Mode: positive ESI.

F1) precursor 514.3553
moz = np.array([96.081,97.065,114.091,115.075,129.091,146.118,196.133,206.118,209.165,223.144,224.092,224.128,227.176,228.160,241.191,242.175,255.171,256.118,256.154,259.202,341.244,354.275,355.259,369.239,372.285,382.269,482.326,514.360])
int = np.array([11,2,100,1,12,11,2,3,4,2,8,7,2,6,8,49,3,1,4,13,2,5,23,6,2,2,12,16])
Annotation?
Small ions: 146.118 C7H16NO2+, 129.091 C7H13O2+, 114.091 C6H12NO+, 96.081 C6H10N+. Elutes at 264 s.

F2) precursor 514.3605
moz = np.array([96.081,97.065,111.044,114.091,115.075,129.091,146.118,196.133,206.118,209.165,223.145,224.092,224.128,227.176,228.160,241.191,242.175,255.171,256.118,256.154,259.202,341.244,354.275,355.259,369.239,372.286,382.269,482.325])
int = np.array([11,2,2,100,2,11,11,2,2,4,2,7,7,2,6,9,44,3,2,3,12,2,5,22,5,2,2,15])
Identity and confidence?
Small ions: 146.118 C7H16NO2+, 129.091 C7H13O2+, 114.091 C6H12NO+, 96.081 C6H10N+. Elutes at 264 s.

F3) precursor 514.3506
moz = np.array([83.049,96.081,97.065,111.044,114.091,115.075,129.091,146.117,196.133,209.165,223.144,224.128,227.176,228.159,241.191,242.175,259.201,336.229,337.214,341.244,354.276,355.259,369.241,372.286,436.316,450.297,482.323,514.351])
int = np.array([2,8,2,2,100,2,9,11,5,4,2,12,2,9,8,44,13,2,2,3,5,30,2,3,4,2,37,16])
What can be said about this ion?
[M+H]+ of C26H47N3O7, probably COC(=O)CCCCCNC(=O)CCCCCNC(=O)CCCCCNC(=O)CCCCC(=O)OC. Likely class: Fatty Acyls. Estimated probability 0.72. Elutes at 267 s.
Chance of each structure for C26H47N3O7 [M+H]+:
- COC(=O)CCCCCNC(=O)CCCCCNC(=O)CCCCCNC(=O)CCCCC(=O)OC: 72%
- none of these: 28%
Peak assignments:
- 514.351 C26H48N3O7+ precursor
- 482.323 C25H44N3O6+
- 355.259 C19H35N2O4+ (*CCCCCC(=O)NCCCCCC(=O)NCCCCCC(=O)OC)
- 259.201 C13H27N2O3+ (*NCCCCCC(=O)NCCCCCC(=O)OC)
- 242.175 C13H24NO3+ (*CCCCCC(=O)NCCCCCC(=O)OC)
- 241.191 C13H25N2O2+
- 228.159 C12H22NO3+
- 224.128 C12H18NO3+
- 196.133 C11H18NO2+
- 146.117 C7H16NO2+ (*NCCCCCC(=O)OC)
- 129.091 C7H13O2+ (*CCCCCC(=O)OC)
- 114.091 C6H12NO+
- 96.081 C6H10N+

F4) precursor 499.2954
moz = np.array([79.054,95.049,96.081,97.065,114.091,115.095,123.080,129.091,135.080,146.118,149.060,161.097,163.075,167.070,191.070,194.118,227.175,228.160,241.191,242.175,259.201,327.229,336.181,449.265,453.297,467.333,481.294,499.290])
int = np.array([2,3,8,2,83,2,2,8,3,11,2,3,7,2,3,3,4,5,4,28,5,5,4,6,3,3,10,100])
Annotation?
Small ions: 146.118 C7H16NO2+, 129.091 C7H13O2+, 114.091 C6H12NO+, 96.081 C6H10N+. Elutes at 267 s.

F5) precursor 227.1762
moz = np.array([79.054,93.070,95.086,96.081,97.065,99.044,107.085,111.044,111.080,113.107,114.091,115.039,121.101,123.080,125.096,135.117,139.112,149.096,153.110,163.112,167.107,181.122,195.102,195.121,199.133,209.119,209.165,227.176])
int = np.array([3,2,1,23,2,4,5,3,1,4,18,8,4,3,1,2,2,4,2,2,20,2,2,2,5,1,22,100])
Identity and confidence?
Composition C12H23N2O2+; not identified further. A better scan would help confirm this. Estimated probability 0.95. Elutes at 268 s.
Peak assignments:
- 227.176 C12H23N2O2+ precursor
- 209.165 C12H21N2O+
- 181.122 C11H17O2+
- 167.107 C10H15O2+
- 163.112 C11H15O+
- 149.096 C10H13O+
- 139.112 C9H15O+
- 135.117 C10H15+
- 125.096 C8H13O+
- 123.080 C8H11O+
- 121.101 C9H13+
- 114.091 C6H12NO+
- 113.107 C6H13N2+
- 111.080 C7H11O+
- 111.044 C6H7O2+
- 107.085 C8H11+
- 99.044 C5H7O2+
- 97.065 C6H9O+
- 96.081 C6H10N+
- 95.086 C7H11+
- 93.070 C7H9+
- 79.054 C6H7+

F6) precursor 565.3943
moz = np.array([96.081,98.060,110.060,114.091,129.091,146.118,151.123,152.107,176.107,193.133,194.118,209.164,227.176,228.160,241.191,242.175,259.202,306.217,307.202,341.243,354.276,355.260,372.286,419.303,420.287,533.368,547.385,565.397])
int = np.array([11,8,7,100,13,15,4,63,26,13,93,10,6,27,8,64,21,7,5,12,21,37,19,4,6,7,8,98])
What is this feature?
Best ion formula, uncertain: C30H53N4O6+. Estimated probability 0.75. Elutes at 269 s.
Peak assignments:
- 565.397 C30H53N4O6+ precursor
- 547.385 C30H51N4O5+
- 533.368 C29H49N4O5+
- 419.303 C23H39N4O3+
- 372.286 C19H38N3O4+
- 355.260 C19H35N2O4+
- 354.276 C19H36N3O3+
- 341.243 C18H33N2O4+
- 307.202 C17H27N2O3+
- 306.217 C17H28N3O2+
- 259.202 C13H27N2O3+
- 242.175 C13H24NO3+
- 241.191 C13H25N2O2+
- 228.160 C12H22NO3+
- 227.176 C12H23N2O2+
- 209.164 C12H21N2O+
- 194.118 C11H16NO2+
- 193.133 C11H17N2O+
- 176.107 C11H14NO+
- 152.107 C9H14NO+
- 151.123 C9H15N2+
- 146.118 C7H16NO2+
- 129.091 C7H13O2+
- 114.091 C6H12NO+
- 110.060 C6H8NO+
- 98.060 C5H8NO+
- 96.081 C6H10N+

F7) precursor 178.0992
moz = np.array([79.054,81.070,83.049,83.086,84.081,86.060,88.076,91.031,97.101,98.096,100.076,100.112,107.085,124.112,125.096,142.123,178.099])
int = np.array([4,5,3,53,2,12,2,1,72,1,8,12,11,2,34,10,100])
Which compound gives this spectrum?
Tentatively 8-chlorooctanamide, NC(=O)CCCCCCCCl (C8H16ClNO, [M+H]+). Likely class: Fatty Acyls. Estimated probability 0.64. Elutes at 270 s.
Chance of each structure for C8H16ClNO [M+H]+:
- 8-chlorooctanamide, NC(=O)CCCCCCCCl: 64%
- none of these: 36%
Peak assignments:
- 178.099 C8H17ClNO+ precursor
- 142.123 C8H16NO+
- 100.112 C6H14N+
- 100.076 C5H10NO+
- 97.101 C7H13+
- 86.060 C4H8NO+
- 83.086 C6H11+
- 81.070 C6H9+
- 79.054 C6H7+

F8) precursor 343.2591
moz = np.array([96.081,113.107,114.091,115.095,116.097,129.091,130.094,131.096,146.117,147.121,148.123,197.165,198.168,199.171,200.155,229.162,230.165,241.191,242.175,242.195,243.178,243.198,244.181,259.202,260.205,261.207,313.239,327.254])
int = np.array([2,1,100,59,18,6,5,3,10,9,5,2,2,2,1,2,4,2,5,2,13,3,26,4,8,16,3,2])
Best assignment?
Ion C18H35N2O4+, likely [M+H]+ of C18H34N2O4; structure open. Estimated probability 0.79. Elutes at 271 s.
Chance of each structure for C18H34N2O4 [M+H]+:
- CC(=O)NCCCCNC(=O)CCCCCCCCCCC(=O)O (in silico): 11%
- none of these: 89%
Peak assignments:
- 261.207 C14H29O4+
- 242.175 C13H24NO3+
- 146.117 C7H16NO2+
- 129.091 C7H13O2+
- 114.091 C6H12NO+

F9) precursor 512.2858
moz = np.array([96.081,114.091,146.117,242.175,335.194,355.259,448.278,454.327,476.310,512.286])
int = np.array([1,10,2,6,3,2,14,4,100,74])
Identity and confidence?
Mass differences fit HCl to 476.310. Small ions: 114.091 C6H12NO+. Elutes at 275 s.

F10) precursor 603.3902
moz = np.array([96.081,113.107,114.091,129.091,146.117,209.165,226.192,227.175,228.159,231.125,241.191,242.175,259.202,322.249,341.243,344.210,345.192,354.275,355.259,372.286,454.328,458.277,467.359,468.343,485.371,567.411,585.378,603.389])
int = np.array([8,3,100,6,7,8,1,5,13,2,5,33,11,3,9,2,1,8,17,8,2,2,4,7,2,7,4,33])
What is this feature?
Small ions: 129.091 C7H13O2+, 114.091 C6H12NO+, 96.081 C6H10N+. Ranked ion formulas (unconfirmed): C36H51N4O4+ 0.16. Elutes at 276 s.

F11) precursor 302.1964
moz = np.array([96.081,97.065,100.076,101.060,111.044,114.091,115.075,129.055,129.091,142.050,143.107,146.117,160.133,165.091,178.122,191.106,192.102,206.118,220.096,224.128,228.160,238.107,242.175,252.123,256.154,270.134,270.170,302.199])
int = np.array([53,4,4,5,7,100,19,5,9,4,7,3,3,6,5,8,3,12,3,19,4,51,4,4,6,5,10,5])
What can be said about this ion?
Ion C15H28NO5+, likely [M+H]+ of C15H27NO5; structure open. Estimated probability 0.81. Elutes at 279 s.
Chance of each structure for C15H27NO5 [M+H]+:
- CC(CCCCCC(=O)NCCCCCC(=O)O)C(=O)O (in silico): 10%
- none of these: 90%
Peak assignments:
- 302.199 C15H28NO5+ precursor
- 270.170 C14H24NO4+
- 256.154 C13H22NO4+
- 242.175 C13H24NO3+
- 228.160 C12H22NO3+
- 224.128 C12H18NO3+
- 206.118 C12H16NO2+
- 191.106 C12H15O2+
- 165.091 C10H13O2+
- 143.107 C8H15O2+
- 129.091 C7H13O2+
- 129.055 C6H9O3+
- 115.075 C6H11O2+
- 114.091 C6H12NO+
- 111.044 C6H7O2+
- 101.060 C5H9O2+
- 100.076 C5H10NO+
- 96.081 C6H10N+

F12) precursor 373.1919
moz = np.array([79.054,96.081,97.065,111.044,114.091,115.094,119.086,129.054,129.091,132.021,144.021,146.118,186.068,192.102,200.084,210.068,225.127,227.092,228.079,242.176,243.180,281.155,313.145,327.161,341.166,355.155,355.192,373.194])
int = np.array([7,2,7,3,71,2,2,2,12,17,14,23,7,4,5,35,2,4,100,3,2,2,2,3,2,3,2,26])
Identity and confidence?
Small ions: 146.118 C7H16NO2+, 129.091 C7H13O2+, 114.091 C6H12NO+, 97.065 C6H9O+, 79.054 C6H7+. Elutes at 279 s.

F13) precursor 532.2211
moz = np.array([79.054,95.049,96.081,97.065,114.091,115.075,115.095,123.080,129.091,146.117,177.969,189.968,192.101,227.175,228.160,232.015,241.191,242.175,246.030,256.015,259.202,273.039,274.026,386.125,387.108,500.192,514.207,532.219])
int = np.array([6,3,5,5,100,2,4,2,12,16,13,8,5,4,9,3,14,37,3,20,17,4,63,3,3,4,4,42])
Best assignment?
Small ions: 146.117 C7H16NO2+, 129.091 C7H13O2+, 114.091 C6H12NO+, 97.065 C6H9O+, 96.081 C6H10N+, 79.054 C6H7+. Elutes at 280 s.

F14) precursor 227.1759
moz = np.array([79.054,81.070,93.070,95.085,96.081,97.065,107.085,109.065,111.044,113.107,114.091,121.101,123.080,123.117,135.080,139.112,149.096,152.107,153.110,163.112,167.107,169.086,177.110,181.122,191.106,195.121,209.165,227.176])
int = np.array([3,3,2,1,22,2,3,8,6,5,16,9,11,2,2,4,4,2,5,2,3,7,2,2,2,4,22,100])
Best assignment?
Best ion formula, uncertain: C12H23N2O2+. Estimated probability 0.82. Elutes at 282 s.
Peak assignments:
- 227.176 C12H23N2O2+ precursor
- 209.165 C12H21N2O+
- 181.122 C11H17O2+
- 167.107 C10H15O2+
- 163.112 C11H15O+
- 152.107 C9H14NO+
- 149.096 C10H13O+
- 139.112 C9H15O+
- 135.080 C9H11O+
- 123.117 C9H15+
- 123.080 C8H11O+
- 121.101 C9H13+
- 114.091 C6H12NO+
- 113.107 C6H13N2+
- 111.044 C6H7O2+
- 109.065 C7H9O+
- 107.085 C8H11+
- 97.065 C6H9O+
- 96.081 C6H10N+
- 95.085 C7H11+
- 93.070 C7H9+
- 81.070 C6H9+
- 79.054 C6H7+

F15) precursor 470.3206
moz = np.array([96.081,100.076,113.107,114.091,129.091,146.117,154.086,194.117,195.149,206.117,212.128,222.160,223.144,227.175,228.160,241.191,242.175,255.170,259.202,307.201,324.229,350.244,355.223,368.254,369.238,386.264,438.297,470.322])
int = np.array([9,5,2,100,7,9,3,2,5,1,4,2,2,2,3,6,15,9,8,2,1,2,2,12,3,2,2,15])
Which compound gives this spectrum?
Best ion formula, uncertain: C24H44N3O6+. Estimated probability 0.55. Elutes at 285 s.
Peak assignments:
- 470.322 C24H44N3O6+ precursor
- 368.254 C19H34N3O4+
- 259.202 C13H27N2O3+
- 255.170 C13H23N2O3+
- 242.175 C13H24NO3+
- 241.191 C13H25N2O2+
- 195.149 C11H19N2O+
- 146.117 C7H16NO2+
- 129.091 C7H13O2+
- 114.091 C6H12NO+
- 100.076 C5H10NO+
- 96.081 C6H10N+

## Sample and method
Source given for the study: environmental samples
MS platform: Q Exactive
Method: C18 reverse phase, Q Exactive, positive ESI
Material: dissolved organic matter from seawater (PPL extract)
Extract: solid phase extraction (PPL), methanol
Title: Lab ETNP 2017 and 2018
